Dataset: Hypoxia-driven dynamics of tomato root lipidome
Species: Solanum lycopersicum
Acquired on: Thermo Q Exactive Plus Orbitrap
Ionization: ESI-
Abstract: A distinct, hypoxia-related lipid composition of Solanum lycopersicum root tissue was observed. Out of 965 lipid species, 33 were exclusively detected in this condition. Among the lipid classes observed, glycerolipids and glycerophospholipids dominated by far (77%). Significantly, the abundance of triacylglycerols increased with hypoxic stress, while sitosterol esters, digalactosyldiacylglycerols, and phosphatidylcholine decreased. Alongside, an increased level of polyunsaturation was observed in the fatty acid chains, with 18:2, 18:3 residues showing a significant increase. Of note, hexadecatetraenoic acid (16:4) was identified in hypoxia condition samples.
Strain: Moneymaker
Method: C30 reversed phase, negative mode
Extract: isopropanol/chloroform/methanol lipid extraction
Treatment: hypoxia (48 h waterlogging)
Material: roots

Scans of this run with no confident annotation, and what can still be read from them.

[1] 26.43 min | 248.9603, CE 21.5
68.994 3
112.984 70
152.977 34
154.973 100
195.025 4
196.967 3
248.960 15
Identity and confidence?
Likely inorganic or metal-containing ion. Estimated probability 0.80.

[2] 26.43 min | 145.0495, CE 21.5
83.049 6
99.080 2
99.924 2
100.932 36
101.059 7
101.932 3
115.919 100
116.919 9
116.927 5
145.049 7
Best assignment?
Likely inorganic or metal-containing ion. Estimated probability 0.80. The spectrum may be mixed.

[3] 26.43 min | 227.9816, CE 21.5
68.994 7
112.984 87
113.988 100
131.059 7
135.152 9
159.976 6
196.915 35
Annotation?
Likely inorganic or metal-containing ion. Estimated probability 0.80.

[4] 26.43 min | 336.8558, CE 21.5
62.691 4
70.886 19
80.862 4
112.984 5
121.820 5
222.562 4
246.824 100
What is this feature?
Likely inorganic or metal-containing ion. This scan alone may not settle the call. Estimated probability 0.78.

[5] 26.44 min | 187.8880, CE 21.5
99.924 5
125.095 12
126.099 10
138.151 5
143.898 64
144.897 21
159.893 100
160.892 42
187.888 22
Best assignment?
Likely inorganic or metal-containing ion. Estimated probability 0.80.

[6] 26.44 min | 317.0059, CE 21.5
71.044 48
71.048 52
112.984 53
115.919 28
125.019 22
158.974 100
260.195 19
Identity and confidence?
Likely inorganic or metal-containing ion. Estimated probability 0.80.

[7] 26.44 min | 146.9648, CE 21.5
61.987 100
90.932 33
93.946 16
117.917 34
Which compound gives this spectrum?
Likely inorganic or metal-containing ion. Estimated probability 0.80. The spectrum may be mixed.

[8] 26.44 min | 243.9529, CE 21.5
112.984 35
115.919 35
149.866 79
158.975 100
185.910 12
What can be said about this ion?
Likely inorganic or metal-containing ion. Estimated probability 0.80.
